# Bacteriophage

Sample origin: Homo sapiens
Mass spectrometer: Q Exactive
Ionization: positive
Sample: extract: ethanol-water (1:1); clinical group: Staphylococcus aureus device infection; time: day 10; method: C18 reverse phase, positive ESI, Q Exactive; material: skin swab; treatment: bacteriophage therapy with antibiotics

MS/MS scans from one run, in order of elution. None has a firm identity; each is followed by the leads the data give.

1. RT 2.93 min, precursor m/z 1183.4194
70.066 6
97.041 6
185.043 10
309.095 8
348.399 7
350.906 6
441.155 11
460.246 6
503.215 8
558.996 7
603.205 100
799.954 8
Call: Best ion formula, uncertain: C56H72NaO26+. Some main peaks are unassigned, so the spectrum may be mixed.

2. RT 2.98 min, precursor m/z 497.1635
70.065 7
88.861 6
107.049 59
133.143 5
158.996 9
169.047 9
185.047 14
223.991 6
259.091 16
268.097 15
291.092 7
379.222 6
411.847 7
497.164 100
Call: Fragments with one fitting formula: 107.049 C7H7O+, 70.065 C4H8N+.

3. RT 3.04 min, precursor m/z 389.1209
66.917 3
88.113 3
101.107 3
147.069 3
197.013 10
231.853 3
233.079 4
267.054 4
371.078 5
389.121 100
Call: Best ion formula, uncertain: C18H22NaO8+. This scan alone may not settle the call.

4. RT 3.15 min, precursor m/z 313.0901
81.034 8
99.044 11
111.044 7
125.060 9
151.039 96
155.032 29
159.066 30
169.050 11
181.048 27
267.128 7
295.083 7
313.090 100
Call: Neutral losses: C5H8O4 to 181.048. Fragments with one fitting formula: 169.050 C8H9O4+, 159.066 C7H11O4+, 125.060 C7H9O2+, 111.044 C6H7O2+, 99.044 C5H7O2+, 81.034 C5H5O+.

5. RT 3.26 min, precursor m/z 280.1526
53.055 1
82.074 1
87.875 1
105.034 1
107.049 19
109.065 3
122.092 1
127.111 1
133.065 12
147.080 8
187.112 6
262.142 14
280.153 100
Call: Likely formula C13H23NO4 ([M+Na]+, ion C13H23NNaO4+). Another ion of the same compound would help confirm this. Estimated probability 0.74.
Fragment ions: m/z 105.034 C7H5O+; m/z 107.049 C7H7O+; m/z 109.065 C7H9O+; m/z 127.111 C8H15O+; m/z 133.065 C9H9O+; m/z 147.080 C10H11O+; m/z 187.112 C13H15O+; m/z 262.142 C13H21NNaO3+; m/z 280.153 C13H23NNaO4+ (precursor)

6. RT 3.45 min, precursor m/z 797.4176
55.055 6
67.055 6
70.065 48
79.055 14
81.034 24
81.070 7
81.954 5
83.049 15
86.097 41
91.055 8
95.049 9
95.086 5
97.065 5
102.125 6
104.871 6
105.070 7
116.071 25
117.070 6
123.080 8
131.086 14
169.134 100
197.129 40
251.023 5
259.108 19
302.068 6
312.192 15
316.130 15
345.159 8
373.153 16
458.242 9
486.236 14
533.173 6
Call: Likely formula C39H56N8O10 ([M+H]+, ion C39H57N8O10+). Estimated probability 0.89.
Fragment ions: m/z 55.055 C4H7+; m/z 67.055 C5H7+; m/z 70.065 C4H8N+; m/z 79.055 C6H7+; m/z 81.034 C5H5O+; m/z 81.070 C6H9+; m/z 83.049 C5H7O+; m/z 86.097 C5H12N+; m/z 91.055 C7H7+; m/z 95.049 C6H7O+; m/z 95.086 C7H11+; m/z 97.065 C6H9O+; m/z 105.070 C8H9+; m/z 116.071 C5H10NO2+; m/z 117.070 C9H9+; m/z 123.080 C8H11O+; m/z 131.086 C10H11+; m/z 169.134 C9H17N2O+; m/z 197.129 C10H17N2O2+; m/z 259.108 C14H15N2O3+; m/z 312.192 C15H26N3O4+; m/z 373.153 C19H17N8O+; m/z 533.173 C21H25N8O9+

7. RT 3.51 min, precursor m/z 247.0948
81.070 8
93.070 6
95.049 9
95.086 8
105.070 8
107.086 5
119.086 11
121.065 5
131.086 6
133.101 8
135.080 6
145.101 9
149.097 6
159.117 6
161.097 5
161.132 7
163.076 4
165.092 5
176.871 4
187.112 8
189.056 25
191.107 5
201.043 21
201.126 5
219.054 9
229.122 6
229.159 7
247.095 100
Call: Fragments with one fitting formula: 165.092 C10H13O2+, 159.117 C12H15+, 149.097 C10H13O+, 145.101 C11H13+, 135.080 C9H11O+, 133.101 C10H13+, 131.086 C10H11+, 121.065 C8H9O+, 119.086 C9H11+, 107.086 C8H11+, 105.070 C8H9+, 95.086 C7H11+, 95.049 C6H7O+, 93.070 C7H9+, 81.070 C6H9+.

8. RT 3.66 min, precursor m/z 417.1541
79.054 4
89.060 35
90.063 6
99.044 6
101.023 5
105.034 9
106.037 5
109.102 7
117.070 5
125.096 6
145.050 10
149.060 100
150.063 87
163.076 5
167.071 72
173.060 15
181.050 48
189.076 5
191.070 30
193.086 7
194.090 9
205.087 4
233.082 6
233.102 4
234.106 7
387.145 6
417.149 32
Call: Best ion formula, uncertain: C22H25O8+. This scan alone may not settle the call. Estimated probability 0.75.
Fragment ions: m/z 79.054 C6H7+; m/z 89.060 C4H9O2+; m/z 99.044 C5H7O2+; m/z 101.023 C4H5O3+; m/z 105.034 C7H5O+; m/z 109.102 C8H13+; m/z 117.070 C9H9+; m/z 125.096 C8H13O+; m/z 145.050 C6H9O4+; m/z 149.060 C9H9O2+; m/z 163.076 C10H11O2+; m/z 167.071 C9H11O3+; m/z 173.060 C11H9O2+; m/z 181.050 C9H9O4+; m/z 189.076 C8H13O5+; m/z 191.070 C11H11O3+; m/z 193.086 C11H13O3+; m/z 205.087 C12H13O3+; m/z 233.082 C13H13O4+; m/z 233.102 C10H17O6+; m/z 387.145 C21H23O7+
Chance of each structure for C22H26O9 [M+H-H2O]+: Ciwujiatone, COc1cc(C(=O)C2COC(c3cc(OC)c(O)c(OC)c3)C2CO)cc(OC)c1O 0.15; none of these 0.85

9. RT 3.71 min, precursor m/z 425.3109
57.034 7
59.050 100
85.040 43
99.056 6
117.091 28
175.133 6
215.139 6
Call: Likely PPG (7), CC(O)COC(C)COC(C)COC(C)COC(C)COC(C)COC(C)CO (C21H44O8, [M+H]+). Estimated probability 0.82.
Fragment ions: m/z 57.034 C3H5O+; m/z 59.050 C3H7O+; m/z 117.091 C6H13O2+; m/z 175.133 C9H19O3+
Chance of each structure for C21H44O8 [M+H]+: PPG (7), CC(O)COC(C)COC(C)COC(C)COC(C)COC(C)COC(C)CO 0.82; none of these 0.18

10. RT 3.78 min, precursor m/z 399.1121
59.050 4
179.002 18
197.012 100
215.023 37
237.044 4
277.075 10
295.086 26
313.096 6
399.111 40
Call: Tentative formulas, best first: C18H23O8S+ 0.10.

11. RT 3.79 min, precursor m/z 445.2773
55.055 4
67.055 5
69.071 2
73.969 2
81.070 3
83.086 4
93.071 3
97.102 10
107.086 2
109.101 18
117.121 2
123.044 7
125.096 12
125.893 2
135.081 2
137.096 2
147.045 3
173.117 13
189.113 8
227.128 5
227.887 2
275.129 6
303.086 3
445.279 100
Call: Fragments with one fitting formula: 173.117 C9H17O3+, 137.096 C9H13O+, 135.081 C9H11O+, 125.096 C8H13O+, 123.044 C7H7O2+, 109.101 C8H13+, 107.086 C8H11+, 97.102 C7H13+, 93.071 C7H9+, 83.086 C6H11+, 81.070 C6H9+, 69.071 C5H9+, 67.055 C5H7+, 55.055 C4H7+.

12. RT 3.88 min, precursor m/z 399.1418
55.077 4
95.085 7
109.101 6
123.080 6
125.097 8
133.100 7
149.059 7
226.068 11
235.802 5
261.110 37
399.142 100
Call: Best ion formula, uncertain: C20H24NaO7+. Estimated probability 0.85.
Fragment ions: m/z 95.085 C7H11+; m/z 109.101 C8H13+; m/z 123.080 C8H11O+; m/z 125.097 C8H13O+; m/z 149.059 C9H9O2+; m/z 261.110 C13H18NaO4+; m/z 399.142 C20H24NaO7+ (precursor)
Chance of each structure for C20H24O7 [M+Na]+: CC(C)C12OC1C(O)C1(O)C3(C)CCC4=C(COC4=O)C3CC3OC31C2=O 0.20; Triptolidenol, CC(C)(O)C12OC1C1OC13C1(C)CCC4=C(COC4=O)C1CC1OC13C2O 0.14; 5alpha-Hydroxytriptolide, CC(C)C12OC1C1OC13C1(OC1CC1(O)C4=C(CCC13C)C(=O)OC4)C2O 0.08; none of these 0.58

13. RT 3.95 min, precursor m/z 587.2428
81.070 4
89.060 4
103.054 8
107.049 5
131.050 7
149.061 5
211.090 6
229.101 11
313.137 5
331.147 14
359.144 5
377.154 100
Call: Fragments with one fitting formula: 103.054 C8H7+. Tentative formulas, best first: C30H39N2O8S+ 0.13.

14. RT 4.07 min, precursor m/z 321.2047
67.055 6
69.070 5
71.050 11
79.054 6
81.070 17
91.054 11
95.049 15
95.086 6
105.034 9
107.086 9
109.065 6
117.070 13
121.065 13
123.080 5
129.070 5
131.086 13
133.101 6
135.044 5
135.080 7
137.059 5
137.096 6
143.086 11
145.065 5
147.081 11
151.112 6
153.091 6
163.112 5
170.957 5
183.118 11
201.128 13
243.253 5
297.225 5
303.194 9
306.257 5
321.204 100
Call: Best ion formula, uncertain: C17H30NaO4+. Another ion of the same compound would help confirm this. Estimated probability 0.89.
Fragment ions: m/z 67.055 C5H7+; m/z 69.070 C5H9+; m/z 71.050 C4H7O+; m/z 79.054 C6H7+; m/z 81.070 C6H9+; m/z 91.054 C7H7+; m/z 95.049 C6H7O+; m/z 95.086 C7H11+; m/z 105.034 C7H5O+; m/z 107.086 C8H11+; m/z 109.065 C7H9O+; m/z 117.070 C9H9+; m/z 121.065 C8H9O+; m/z 123.080 C8H11O+; m/z 129.070 C10H9+; m/z 131.086 C10H11+; m/z 133.101 C10H13+; m/z 135.044 C8H7O2+; m/z 135.080 C9H11O+; m/z 137.059 C8H9O2+; m/z 137.096 C9H13O+; m/z 143.086 C11H11+; m/z 145.065 C10H9O+; m/z 147.081 C10H11O+; m/z 151.112 C10H15O+; m/z 153.091 C9H13O2+; m/z 163.112 C11H15O+; m/z 183.118 C14H15+; m/z 201.128 C14H17O+; m/z 303.194 C17H28NaO3+; m/z 321.204 C17H30NaO4+ (precursor)

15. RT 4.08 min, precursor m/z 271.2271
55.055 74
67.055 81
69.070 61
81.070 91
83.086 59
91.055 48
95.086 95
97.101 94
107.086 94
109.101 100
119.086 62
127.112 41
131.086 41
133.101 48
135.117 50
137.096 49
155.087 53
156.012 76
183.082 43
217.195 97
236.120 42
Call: Likely formula C16H30O3 ([M+H]+, ion C16H31O3+). Estimated probability 0.76.
Fragment ions: m/z 55.055 C4H7+; m/z 67.055 C5H7+; m/z 69.070 C5H9+; m/z 81.070 C6H9+; m/z 83.086 C6H11+; m/z 91.055 C7H7+; m/z 95.086 C7H11+; m/z 97.101 C7H13+; m/z 107.086 C8H11+; m/z 109.101 C8H13+; m/z 119.086 C9H11+; m/z 127.112 C8H15O+; m/z 131.086 C10H11+; m/z 133.101 C10H13+; m/z 135.117 C10H15+; m/z 137.096 C9H13O+; m/z 217.195 C16H25+
